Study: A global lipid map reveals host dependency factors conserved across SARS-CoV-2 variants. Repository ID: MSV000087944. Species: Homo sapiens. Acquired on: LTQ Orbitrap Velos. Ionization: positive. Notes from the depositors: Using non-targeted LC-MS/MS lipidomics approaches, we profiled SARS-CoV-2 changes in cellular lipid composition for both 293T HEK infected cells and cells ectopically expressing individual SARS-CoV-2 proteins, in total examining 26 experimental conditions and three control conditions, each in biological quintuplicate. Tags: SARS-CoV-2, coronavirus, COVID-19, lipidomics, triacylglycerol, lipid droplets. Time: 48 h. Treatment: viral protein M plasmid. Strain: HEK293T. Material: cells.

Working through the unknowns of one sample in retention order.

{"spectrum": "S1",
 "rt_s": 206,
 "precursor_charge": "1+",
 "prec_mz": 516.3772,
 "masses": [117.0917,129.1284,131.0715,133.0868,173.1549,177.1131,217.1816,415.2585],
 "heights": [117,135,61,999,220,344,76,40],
 "ann": ["C6H13O2+","C8H17O+","C6H11O3+","C6H13O3+","C10H21O2+","C8H17O4+","C12H25O3+",""]}
Tentatively CCCCCCOCCOCCOCCOCCOCCOCCOCCOCCOCCO (C24H50O10, [M+NH4]+).
Structure candidates for C24H50O10 [M+NH4]+, most likely first: CCCCCCOCCOCCOCCOCCOCCOCCOCCOCCOCCO (0.62); CCC(C)CCOCCOCCOCCOCCOCCOCCOCCOCCOCCO (in silico) (0.03); other (0.35)

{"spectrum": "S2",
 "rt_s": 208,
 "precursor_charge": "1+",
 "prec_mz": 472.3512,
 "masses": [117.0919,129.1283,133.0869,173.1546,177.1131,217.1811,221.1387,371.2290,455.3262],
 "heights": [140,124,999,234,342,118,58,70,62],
 "ann": ["C6H13O2+","C8H17O+","C6H13O3+","C10H21O2+","C8H17O4+","C12H25O3+","C10H21O5+","C16H35O9+",""]}
Tentatively CCCCCCOCCOCCOCCOCCOCCOCCOCCOCCO (C22H46O9, [M+NH4]+).
Structure candidates for C22H46O9 [M+NH4]+, most likely first: CCCCCCOCCOCCOCCOCCOCCOCCOCCOCCO (0.65); CCC(C)CCOCCOCCOCCOCCOCCOCCOCCOCCO (0.08); other (0.27)

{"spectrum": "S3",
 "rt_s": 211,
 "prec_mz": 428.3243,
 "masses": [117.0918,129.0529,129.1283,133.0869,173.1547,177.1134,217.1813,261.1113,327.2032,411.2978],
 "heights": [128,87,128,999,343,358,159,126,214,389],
 "ann": ["C6H13O2+","","C8H17O+","C6H13O3+","C10H21O2+","C8H17O4+","C12H25O3+","","C14H31O8+","C20H43O8+ loss of NH3"]}
Tentatively CCCCCCOCCOCCOCCOCCOCCOCCOCCO (C20H42O8, [M+NH4]+). Class: Organooxygen compounds.
Structure candidates for C20H42O8 [M+NH4]+, most likely first: CCCCCCOCCOCCOCCOCCOCCOCCOCCO (0.50); CCC(C)CCOCCOCCOCCOCCOCCOCCOCCO (0.10); CC(C)(C)CCOCCOCCOCCOCCOCCOCCOCCO (0.06); CCCC(C)COCCOCCOCCOCCOCCOCCOCCO (0.03); other (0.31)

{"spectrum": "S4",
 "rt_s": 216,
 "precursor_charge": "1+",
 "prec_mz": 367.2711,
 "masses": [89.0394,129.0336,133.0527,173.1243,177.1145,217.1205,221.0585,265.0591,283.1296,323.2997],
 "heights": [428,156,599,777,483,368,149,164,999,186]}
Ion formula C18H39O7+; adduct and structure open. A better scan would help confirm this. Some main peaks are unassigned, so the spectrum may be mixed.

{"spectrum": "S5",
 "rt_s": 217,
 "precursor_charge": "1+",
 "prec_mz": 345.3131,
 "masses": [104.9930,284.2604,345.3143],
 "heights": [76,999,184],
 "ann": ["","C17H34NO2+ loss of C2H7NO","C19H41N2O3+ precursor"]}
Ion formula probably C19H41N2O3+.
Structure candidates for C19H40N2O3 [M+H]+, most likely first: C[N+](C)([O-])CCCNC(=O)CCCCCCCCCCCCCO (in silico) (0.13); other (0.87)

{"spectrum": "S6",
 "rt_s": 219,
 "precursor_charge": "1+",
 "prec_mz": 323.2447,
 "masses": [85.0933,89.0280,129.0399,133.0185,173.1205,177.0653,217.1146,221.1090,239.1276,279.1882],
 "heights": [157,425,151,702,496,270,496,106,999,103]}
Ion formula C16H35O6+; adduct and structure open. A better scan would help confirm this. Some main peaks are unassigned, so the spectrum may be mixed.

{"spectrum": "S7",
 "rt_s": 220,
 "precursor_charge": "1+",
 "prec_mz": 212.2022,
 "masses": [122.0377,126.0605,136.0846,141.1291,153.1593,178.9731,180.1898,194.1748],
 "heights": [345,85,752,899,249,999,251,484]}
Ion formula probably C13H26NO+. A better scan would help confirm this. Some main peaks are unassigned, so the spectrum may be mixed.

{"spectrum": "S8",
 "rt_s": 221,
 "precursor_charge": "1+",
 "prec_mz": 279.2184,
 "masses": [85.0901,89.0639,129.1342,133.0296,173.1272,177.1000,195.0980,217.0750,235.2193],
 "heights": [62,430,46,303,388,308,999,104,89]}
Ion formula C14H31O5+; adduct and structure open. A better scan would help confirm this. Some main peaks are unassigned, so the spectrum may be mixed.

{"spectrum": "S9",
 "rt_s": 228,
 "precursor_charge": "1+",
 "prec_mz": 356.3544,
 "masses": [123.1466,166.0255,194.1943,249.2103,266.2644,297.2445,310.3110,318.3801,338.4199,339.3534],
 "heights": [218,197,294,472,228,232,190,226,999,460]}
Ion formula probably C22H46NO2+. Some main peaks are unassigned, so the spectrum may be mixed.

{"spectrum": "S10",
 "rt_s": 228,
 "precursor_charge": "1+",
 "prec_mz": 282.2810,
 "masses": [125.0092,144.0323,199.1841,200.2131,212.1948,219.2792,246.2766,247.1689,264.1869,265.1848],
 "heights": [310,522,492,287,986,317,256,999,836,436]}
Ion formula probably C18H36NO+. A better scan would help confirm this. Some main peaks are unassigned, so the spectrum may be mixed.

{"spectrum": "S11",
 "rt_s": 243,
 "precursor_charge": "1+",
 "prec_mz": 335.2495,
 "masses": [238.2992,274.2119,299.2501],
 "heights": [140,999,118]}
Ion formula probably C23H31N2+. Some main peaks are unassigned, so the spectrum may be mixed.

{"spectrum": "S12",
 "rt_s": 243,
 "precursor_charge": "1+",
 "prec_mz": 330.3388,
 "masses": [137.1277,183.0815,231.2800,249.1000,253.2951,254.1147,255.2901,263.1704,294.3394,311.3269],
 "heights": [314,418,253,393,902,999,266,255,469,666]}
Ion formula probably C20H44NO2+. Some main peaks are unassigned, so the spectrum may be mixed.

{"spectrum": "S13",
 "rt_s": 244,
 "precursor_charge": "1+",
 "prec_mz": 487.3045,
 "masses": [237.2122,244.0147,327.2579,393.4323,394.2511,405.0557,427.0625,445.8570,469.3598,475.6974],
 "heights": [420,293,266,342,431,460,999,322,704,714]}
Ion formula probably C24H43N2O8+. Another ion of the same compound would help confirm this. Some main peaks are unassigned, so the spectrum may be mixed.

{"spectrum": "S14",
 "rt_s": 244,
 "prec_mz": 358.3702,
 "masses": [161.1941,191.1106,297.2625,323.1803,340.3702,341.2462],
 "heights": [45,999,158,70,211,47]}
Ion formula probably C22H48NO2+. Some main peaks are unassigned, so the spectrum may be mixed.

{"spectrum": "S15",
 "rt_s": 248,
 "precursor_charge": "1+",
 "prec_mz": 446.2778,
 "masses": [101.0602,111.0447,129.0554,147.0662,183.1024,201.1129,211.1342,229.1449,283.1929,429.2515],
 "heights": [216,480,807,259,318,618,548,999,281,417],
 "ann": ["C5H9O2+","C6H7O2+","C6H9O3+","C6H11O4+","C10H15O3+","C10H17O4+","C12H19O3+","C12H21O4+","C16H27O4+","C22H37O8+ loss of NH3"]}
C22H40NO8+; most likely C22H36O8 as [M+NH4]+. No structure assigned.
Structure candidates for C22H36O8 [M+NH4]+, most likely first: O=C1CCCCC(=O)OCCCCOC(=O)CCCCC(=O)OCCCCCCO1 (in silico) (0.09); CC1(C)COC(=O)CCCCC(=O)OCC(C)(C)COC(=O)CCCCC(=O)OC1 (0.04); O=C1CCCCCCC(=O)OCCCCOC(=O)CCCCC(=O)OCCCCO1 (in silico) (0.03); other (0.84)

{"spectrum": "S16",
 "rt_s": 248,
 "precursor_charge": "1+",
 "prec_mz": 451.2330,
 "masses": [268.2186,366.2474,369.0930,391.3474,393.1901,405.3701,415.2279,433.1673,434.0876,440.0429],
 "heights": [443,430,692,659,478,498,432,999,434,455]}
Ion formula C22H36NaO8+; adduct and structure open. Another ion of the same compound would help confirm this. Some main peaks are unassigned, so the spectrum may be mixed.

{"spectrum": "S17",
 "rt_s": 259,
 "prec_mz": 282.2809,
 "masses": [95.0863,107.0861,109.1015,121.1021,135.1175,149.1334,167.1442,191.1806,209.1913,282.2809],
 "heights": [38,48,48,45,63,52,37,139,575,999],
 "ann": ["C7H11+","C8H11+","C8H13+","C9H13+","C10H15+","C11H17+","C11H19O+","","C14H25O+ loss of C4H11N","C18H36NO+ precursor"]}
Ion formula probably C18H36NO+.

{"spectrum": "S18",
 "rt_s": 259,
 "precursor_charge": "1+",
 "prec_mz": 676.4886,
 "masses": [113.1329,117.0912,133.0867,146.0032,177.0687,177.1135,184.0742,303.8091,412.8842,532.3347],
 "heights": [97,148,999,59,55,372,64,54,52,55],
 "ann": ["C8H17+","C6H13O2+","C6H13O3+","","","C8H17O4+","","","","C23H50NO12+"]}
Tentatively CCCCCCCCOCCOCCOCCOCCOCCOCCOCCOCCOCCOCCOCCOCCO (C32H66O13, [M+NH4]+). Class: Organooxygen compounds.
Structure candidates for C32H66O13 [M+NH4]+, most likely first: CCCCCCCCOCCOCCOCCOCCOCCOCCOCCOCCOCCOCCOCCOCCO (0.60); other (0.40)

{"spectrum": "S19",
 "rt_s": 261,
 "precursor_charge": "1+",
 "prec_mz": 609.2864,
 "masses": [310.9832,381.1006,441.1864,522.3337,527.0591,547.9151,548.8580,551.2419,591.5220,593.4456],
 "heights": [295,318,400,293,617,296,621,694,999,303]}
Ion formula C36H42NaO7+; adduct and structure open. Another ion of the same compound would help confirm this. Some main peaks are unassigned, so the spectrum may be mixed.

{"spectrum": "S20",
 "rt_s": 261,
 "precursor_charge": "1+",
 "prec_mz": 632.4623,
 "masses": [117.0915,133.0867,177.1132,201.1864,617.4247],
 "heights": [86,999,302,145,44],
 "ann": ["C6H13O2+","C6H13O3+","C8H17O4+","C12H25O2+",""]}
Tentatively CCCCCCCCOCCOCCOCCOCCOCCOCCOCCOCCOCCOCCOCCO (C30H62O12, [M+NH4]+).
Structure candidates for C30H62O12 [M+NH4]+, most likely first: CCCCCCCCOCCOCCOCCOCCOCCOCCOCCOCCOCCOCCOCCO (0.65); other (0.35)

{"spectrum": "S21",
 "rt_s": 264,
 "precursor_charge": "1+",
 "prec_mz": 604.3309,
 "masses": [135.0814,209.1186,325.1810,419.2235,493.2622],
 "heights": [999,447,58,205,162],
 "ann": ["C9H11O+","C12H17O3+","C21H25O3+","C27H31O4+","C30H37O6+"]}
Likely CC(C)(c1ccc(O)cc1)c1ccc(OCC(O)COc2ccc(C(C)(C)c3ccc(OCC(O)CO)cc3)cc2)cc1 (C36H42O7, [M+NH4]+). Class: Benzene and substituted derivatives.
Structure candidates for C36H42O7 [M+NH4]+, most likely first: CC(C)(c1ccc(O)cc1)c1ccc(OCC(O)COc2ccc(C(C)(C)c3ccc(OCC(O)CO)cc3)cc2)cc1 (0.75); CC(C)(c1ccc(OCC(O)CO)cc1)c1ccc(Oc2ccc(C(C)(C)c3ccc(OCC(O)CO)cc3)cc2)cc1 (0.04); other (0.21)

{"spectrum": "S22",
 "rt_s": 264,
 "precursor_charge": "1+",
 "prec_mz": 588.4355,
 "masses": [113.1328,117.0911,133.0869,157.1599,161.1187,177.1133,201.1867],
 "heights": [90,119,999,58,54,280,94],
 "ann": ["C8H17+","C6H13O2+","C6H13O3+","C10H21O+","C8H17O3+","C8H17O4+","C12H25O2+"]}
Tentatively CCCCCCCCOCCOCCOCCOCCOCCOCCOCCOCCOCCOCCO (C28H58O11, [M+NH4]+).
Structure candidates for C28H58O11 [M+NH4]+, most likely first: CCCCCCCCOCCOCCOCCOCCOCCOCCOCCOCCOCCOCCO (0.59); CCCCC(CC)COCCOCCOCCOCCOCCOCCOCCOCCOCCOCCO (0.05); other (0.36)

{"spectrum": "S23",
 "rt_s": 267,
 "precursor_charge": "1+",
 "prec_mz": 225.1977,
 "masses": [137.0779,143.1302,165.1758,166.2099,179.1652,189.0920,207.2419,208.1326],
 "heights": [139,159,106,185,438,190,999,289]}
Ion formula probably C13H25N2O+. A better scan would help confirm this. Some main peaks are unassigned, so the spectrum may be mixed.

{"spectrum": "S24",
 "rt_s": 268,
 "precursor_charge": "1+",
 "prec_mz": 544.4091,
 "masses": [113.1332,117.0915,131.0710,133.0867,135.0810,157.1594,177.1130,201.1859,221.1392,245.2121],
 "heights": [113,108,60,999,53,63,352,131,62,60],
 "ann": ["C8H17+","C6H13O2+","C6H11O3+","C6H13O3+","C9H11O+","C10H21O+","C8H17O4+","C12H25O2+","C10H21O5+","C14H29O3+"]}
Tentatively CCCCCCCCOCCOCCOCCOCCOCCOCCOCCOCCOCCO (C26H54O10, [M+NH4]+).
Structure candidates for C26H54O10 [M+NH4]+, most likely first: CCCCCCCCOCCOCCOCCOCCOCCOCCOCCOCCOCCO (0.53); CCCCC(CC)COCCOCCOCCOCCOCCOCCOCCOCCOCCO (0.06); other (0.41)

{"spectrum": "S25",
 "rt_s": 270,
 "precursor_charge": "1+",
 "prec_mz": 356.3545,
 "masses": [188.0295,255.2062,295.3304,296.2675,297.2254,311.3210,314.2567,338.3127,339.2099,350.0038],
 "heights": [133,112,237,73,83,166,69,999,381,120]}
Ion formula probably C22H46NO2+. Some main peaks are unassigned, so the spectrum may be mixed.

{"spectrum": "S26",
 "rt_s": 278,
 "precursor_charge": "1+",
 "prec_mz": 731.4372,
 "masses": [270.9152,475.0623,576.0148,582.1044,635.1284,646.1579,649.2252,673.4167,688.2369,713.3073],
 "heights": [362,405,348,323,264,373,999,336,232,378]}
Ion formula probably C36H63N2O13+. Another ion of the same compound would help confirm this. Some main peaks are unassigned, so the spectrum may be mixed.

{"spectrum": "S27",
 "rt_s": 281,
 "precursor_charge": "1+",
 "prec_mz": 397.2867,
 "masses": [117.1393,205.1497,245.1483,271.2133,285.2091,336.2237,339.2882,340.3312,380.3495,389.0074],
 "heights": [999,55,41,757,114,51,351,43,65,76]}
Ion formula probably C25H37N2O2+.

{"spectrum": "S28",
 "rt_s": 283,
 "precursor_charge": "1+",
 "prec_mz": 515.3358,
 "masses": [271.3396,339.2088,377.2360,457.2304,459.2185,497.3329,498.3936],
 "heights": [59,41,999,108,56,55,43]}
Ion formula probably C26H47N2O8+. Another ion of the same compound would help confirm this. Some main peaks are unassigned, so the spectrum may be mixed.

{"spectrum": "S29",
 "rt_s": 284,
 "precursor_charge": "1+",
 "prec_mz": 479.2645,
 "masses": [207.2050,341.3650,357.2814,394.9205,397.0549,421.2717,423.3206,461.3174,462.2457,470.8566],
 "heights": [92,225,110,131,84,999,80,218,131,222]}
Ion formula C24H40NaO8+; adduct and structure open. Another ion of the same compound would help confirm this. Some main peaks are unassigned, so the spectrum may be mixed.

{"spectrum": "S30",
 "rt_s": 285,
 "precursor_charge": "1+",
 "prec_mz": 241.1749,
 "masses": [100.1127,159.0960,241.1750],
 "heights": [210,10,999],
 "ann": ["C6H14N+","C7H15N2S+ loss of C6H10","C13H25N2S+ precursor"]}
Likely N,N'-Dicyclohexylthiourea, S=C(NC1CCCCC1)NC1CCCCC1 (C13H24N2S, [M+H]+).
Structure candidates for C13H24N2S [M+H]+, most likely first: N,N'-Dicyclohexylthiourea, S=C(NC1CCCCC1)NC1CCCCC1 (0.83); other (0.17)

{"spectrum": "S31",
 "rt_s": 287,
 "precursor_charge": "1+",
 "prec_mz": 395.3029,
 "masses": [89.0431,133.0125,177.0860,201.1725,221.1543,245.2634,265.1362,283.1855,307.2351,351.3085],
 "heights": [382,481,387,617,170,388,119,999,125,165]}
Ion formula probably C20H43O7+. A better scan would help confirm this. Some main peaks are unassigned, so the spectrum may be mixed.

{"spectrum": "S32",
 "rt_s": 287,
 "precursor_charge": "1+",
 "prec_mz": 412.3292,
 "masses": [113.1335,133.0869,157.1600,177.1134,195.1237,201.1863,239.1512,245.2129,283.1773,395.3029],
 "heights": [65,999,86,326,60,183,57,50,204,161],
 "ann": ["C8H17+","C6H13O3+","C10H21O+","C8H17O4+","C8H19O5+","C12H25O2+","C10H23O6+","","C12H27O7+","C20H43O7+ loss of NH3"]}
Tentatively CCCCCCCCOCCOCCOCCOCCOCCOCCO (C20H42O7, [M+NH4]+). Class: Organooxygen compounds.
Structure candidates for C20H42O7 [M+NH4]+, most likely first: CCCCCCCCOCCOCCOCCOCCOCCOCCO (0.54); other (0.46)

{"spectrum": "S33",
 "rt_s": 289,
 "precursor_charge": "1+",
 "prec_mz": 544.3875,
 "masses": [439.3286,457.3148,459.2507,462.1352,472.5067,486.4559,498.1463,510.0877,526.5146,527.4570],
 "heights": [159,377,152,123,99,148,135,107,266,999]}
Ion formula probably C29H54NO8+. A better scan would help confirm this. Some main peaks are unassigned, so the spectrum may be mixed.

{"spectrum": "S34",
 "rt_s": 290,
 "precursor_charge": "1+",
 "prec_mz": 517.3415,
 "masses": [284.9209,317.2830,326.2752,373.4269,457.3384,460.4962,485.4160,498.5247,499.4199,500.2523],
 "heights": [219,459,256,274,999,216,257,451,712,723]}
Ion formula probably C28H45N4O5+. A better scan would help confirm this. Some main peaks are unassigned, so the spectrum may be mixed.
